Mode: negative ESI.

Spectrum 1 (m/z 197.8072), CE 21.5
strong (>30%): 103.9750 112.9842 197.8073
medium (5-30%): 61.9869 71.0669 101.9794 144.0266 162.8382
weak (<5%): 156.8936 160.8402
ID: Reads as inorganic or metal-containing ion. (p = 0.80) The spectrum may be mixed. RT = 37.4 min

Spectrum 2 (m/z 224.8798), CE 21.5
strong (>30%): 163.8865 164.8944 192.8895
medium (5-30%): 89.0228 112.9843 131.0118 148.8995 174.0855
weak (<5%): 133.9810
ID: Reads as inorganic or metal-containing ion. (p = 0.80). RT = 37.5 min

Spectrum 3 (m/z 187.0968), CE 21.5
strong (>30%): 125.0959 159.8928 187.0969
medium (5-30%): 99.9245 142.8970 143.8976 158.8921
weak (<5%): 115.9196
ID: Reads as inorganic or metal-containing ion. This scan alone may not settle the call. (p = 0.78). RT = 37.5 min

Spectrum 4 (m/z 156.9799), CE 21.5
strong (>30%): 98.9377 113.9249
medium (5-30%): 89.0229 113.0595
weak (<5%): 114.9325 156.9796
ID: Reads as inorganic or metal-containing ion. (p = 0.80). RT = 37.4 min

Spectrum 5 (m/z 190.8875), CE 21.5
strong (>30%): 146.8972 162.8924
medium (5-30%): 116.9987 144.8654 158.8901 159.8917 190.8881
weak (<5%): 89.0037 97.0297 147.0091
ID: Reads as inorganic or metal-containing ion. (p = 0.80). RT = 37.6 min

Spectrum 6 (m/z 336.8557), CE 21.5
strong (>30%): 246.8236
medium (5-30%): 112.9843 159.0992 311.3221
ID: Reads as inorganic or metal-containing ion. (p = 0.65). RT = 37.5 min

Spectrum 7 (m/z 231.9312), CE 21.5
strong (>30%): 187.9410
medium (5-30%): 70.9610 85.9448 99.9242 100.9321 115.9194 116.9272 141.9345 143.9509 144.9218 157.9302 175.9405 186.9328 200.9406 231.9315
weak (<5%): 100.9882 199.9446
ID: Reads as inorganic or metal-containing ion. (p = 0.80). RT = 37.4 min

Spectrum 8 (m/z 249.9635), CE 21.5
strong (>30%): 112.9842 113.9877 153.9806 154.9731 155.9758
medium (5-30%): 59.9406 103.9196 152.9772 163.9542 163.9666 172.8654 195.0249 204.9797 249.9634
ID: Reads as inorganic or metal-containing ion. (p = 0.80). RT = 37.4 min

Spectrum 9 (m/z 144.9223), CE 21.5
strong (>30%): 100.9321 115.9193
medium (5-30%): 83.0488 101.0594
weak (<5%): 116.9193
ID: Reads as inorganic or metal-containing ion. (p = 0.80). RT = 37.5 min

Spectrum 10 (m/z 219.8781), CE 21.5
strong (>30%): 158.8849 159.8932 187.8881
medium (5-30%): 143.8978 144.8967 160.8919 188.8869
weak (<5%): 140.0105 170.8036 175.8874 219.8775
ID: Reads as inorganic or metal-containing ion. (p = 0.80). RT = 37.4 min

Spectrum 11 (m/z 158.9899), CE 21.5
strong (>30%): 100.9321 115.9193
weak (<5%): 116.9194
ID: Reads as inorganic or metal-containing ion. (p = 0.80) The spectrum may be mixed. RT = 37.4 min

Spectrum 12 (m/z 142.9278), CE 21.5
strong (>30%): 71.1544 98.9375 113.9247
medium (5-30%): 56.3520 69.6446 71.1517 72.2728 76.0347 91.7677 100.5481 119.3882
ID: Reads as inorganic or metal-containing ion. This scan alone may not settle the call. (p = 0.78). RT = 37.5 min

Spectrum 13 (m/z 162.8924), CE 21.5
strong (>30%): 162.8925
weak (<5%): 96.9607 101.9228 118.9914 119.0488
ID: Reads as inorganic or metal-containing ion. This scan alone may not settle the call. (p = 0.78). RT = 37.5 min

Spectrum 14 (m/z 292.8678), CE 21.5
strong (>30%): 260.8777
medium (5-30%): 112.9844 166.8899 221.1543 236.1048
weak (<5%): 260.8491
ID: Reads as inorganic or metal-containing ion. (p = 0.80). RT = 37.4 min

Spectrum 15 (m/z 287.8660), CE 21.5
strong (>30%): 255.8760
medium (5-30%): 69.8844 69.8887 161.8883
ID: Reads as inorganic or metal-containing ion. This scan alone may not settle the call. (p = 0.78). RT = 37.4 min

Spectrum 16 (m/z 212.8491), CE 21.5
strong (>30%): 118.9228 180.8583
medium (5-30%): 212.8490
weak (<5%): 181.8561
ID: Reads as inorganic or metal-containing ion. (p = 0.80) The spectrum may be mixed. RT = 37.6 min

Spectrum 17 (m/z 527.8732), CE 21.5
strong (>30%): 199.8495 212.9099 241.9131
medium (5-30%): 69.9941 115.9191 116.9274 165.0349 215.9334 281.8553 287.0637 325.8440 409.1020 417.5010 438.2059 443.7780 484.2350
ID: Reads as inorganic or metal-containing ion. (p = 0.80). RT = 37.4 min

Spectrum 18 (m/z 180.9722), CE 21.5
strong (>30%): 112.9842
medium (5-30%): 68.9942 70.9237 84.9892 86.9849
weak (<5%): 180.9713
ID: Reads as inorganic or metal-containing ion. (p = 0.80). RT = 37.4 min

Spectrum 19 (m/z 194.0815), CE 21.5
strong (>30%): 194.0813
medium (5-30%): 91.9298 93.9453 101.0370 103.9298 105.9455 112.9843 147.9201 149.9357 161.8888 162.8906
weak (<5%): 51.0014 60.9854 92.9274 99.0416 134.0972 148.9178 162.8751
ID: Reads as inorganic or metal-containing ion. This scan alone may not settle the call. (p = 0.78) The spectrum may be mixed. RT = 37.6 min

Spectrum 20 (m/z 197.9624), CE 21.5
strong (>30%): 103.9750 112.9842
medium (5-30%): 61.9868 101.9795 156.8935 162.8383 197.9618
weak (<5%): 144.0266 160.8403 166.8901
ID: Reads as inorganic or metal-containing ion. (p = 0.80). RT = 37.6 min

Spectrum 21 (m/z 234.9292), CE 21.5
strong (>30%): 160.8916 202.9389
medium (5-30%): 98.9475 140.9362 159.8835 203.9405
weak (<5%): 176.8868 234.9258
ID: Reads as inorganic or metal-containing ion. (p = 0.80). RT = 37.5 min

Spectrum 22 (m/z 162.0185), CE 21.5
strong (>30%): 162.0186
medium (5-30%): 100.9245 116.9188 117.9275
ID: Reads as inorganic or metal-containing ion. This scan alone may not settle the call. (p = 0.78) The spectrum may be mixed. RT = 37.5 min

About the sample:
Organism or sample type: Solanum lycopersicum
Mass spectrometer: Thermo Q Exactive Plus Orbitrap
Preparation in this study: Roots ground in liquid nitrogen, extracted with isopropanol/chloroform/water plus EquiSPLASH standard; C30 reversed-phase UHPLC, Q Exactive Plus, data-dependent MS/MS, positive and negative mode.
This injection: treatment: hypoxia (48 h waterlogging); extract: isopropanol/chloroform/methanol lipid extraction; method: C30 reversed phase, negative mode; strain: Moneymaker; material: roots
Dataset: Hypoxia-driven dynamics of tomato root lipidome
